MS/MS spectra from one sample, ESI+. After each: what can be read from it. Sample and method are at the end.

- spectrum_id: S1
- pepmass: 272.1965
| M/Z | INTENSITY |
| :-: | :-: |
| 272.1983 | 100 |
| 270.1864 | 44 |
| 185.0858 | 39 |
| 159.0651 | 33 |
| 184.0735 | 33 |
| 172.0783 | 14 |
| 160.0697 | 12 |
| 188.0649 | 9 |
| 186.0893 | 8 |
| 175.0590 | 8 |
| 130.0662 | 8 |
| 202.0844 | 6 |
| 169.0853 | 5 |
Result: Reads as magnesium adduct ion (MgC13H27N3Na+). This scan alone may not settle the call. Estimated probability 0.56. RT 7.8 min.

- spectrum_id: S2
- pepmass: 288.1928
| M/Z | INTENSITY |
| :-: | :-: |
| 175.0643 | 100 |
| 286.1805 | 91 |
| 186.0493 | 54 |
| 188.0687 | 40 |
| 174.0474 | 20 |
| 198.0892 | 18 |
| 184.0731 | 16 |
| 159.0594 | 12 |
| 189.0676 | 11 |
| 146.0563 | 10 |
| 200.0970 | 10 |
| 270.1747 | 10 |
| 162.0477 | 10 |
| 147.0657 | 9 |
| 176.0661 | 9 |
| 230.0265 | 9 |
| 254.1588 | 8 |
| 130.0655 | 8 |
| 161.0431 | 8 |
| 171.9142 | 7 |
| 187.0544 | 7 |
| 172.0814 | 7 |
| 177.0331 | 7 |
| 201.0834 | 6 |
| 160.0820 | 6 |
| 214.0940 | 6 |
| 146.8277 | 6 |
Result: Tentative composition C18H26NO2+. RT 7.8 min.

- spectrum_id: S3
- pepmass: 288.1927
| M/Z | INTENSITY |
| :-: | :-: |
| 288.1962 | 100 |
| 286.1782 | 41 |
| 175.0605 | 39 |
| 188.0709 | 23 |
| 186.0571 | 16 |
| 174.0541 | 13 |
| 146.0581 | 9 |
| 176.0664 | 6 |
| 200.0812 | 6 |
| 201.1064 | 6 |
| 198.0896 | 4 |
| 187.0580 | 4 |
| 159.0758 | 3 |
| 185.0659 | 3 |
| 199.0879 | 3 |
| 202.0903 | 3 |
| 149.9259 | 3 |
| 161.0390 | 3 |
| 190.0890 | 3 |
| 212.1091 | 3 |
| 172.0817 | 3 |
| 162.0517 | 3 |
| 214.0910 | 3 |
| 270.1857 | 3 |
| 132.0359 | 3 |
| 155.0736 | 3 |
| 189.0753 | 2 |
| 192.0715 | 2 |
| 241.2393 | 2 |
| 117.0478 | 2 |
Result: Tentative composition C18H26NO2+. RT 7.5 min.

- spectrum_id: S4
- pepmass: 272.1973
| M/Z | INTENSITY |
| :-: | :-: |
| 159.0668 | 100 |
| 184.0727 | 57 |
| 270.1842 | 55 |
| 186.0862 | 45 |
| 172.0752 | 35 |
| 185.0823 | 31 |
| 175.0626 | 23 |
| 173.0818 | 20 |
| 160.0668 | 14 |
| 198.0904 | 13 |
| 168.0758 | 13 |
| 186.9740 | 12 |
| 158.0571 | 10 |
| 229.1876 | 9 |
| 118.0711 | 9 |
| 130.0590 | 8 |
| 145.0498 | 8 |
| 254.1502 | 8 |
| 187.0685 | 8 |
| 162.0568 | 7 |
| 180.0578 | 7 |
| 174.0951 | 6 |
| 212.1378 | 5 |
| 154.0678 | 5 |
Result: Reads as magnesium adduct ion (MgC13H27N3Na+). This scan alone may not settle the call. Estimated probability 0.65. RT 7.4 min.

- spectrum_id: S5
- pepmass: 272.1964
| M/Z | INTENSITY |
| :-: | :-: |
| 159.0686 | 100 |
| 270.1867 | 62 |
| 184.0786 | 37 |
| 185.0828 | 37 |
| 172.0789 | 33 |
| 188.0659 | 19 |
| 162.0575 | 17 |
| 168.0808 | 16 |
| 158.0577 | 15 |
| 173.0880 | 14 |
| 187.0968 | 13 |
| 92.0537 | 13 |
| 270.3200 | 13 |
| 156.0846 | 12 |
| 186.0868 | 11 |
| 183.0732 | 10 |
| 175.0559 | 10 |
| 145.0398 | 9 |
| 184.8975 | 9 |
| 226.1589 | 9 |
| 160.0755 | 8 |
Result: Reads as magnesium adduct ion (MgC13H27N3Na+). This scan alone may not settle the call. Estimated probability 0.62. RT 8.3 min.

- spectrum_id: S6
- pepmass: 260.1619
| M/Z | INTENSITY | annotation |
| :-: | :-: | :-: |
| 260.1644 | 100 | C16H22NO2+ (precursor) |
| 175.0614 | 60 |  |
| 188.0724 | 9 | C11H10NO2+ (C5H12 lost) |
| 147.0620 | 9 |  |
| 146.0590 | 9 | C9H8NO+ |
| 186.0542 | 8 |  |
| 176.0647 | 7 |  |
| 159.0652 | 6 |  |
| 189.0690 | 3 |  |
| 258.1454 | 3 |  |
| 187.0558 | 2 |  |
| 116.0503 | 2 |  |
| 130.0622 | 2 |  |
| 201.0797 | 2 |  |
| 202.0842 | 2 |  |
| 172.0860 | 2 |  |
| 200.0712 | 2 |  |
| 156.0757 | 2 |  |
| 148.0679 | 2 |  |
| 173.0821 | 2 |  |
| 246.1453 | 2 |  |
| 118.0640 | 1 |  |
| 162.0656 | 1 |  |
| 177.0715 | 1 |  |
| 248.1294 | 1 |  |
| 119.0634 | 1 |  |
| 174.0665 | 1 |  |
Result: C16H22NO2+; most likely C16H21NO2 as [M+H]+. No structure assigned. Estimated probability 0.74. RT 7.4 min.
Possible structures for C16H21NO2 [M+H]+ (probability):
2-heptyl-3-hydroxy-4(1H)-Quinolone, CCCCCCCc1nc2ccccc2c(O)c1O, p=0.24
something else, p=0.76

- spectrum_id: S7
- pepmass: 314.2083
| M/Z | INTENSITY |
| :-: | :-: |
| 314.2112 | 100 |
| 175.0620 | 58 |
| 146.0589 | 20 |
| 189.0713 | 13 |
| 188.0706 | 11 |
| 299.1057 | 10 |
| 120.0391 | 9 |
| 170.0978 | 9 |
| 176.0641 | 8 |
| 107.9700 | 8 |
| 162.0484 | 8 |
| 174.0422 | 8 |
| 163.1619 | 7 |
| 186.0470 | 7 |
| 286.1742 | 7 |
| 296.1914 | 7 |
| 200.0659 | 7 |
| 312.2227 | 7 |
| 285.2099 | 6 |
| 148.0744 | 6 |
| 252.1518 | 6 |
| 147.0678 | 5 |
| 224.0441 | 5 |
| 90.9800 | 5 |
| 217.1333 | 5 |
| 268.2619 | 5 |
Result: Tentative composition C20H28NO2+. RT 7.4 min.

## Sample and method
Organism or sample type: Pseudomonas aeruginosa
MS platform: microTOF LC
Strain: PA14
Genotype: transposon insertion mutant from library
Extract: ethyl acetate/methanol
Title: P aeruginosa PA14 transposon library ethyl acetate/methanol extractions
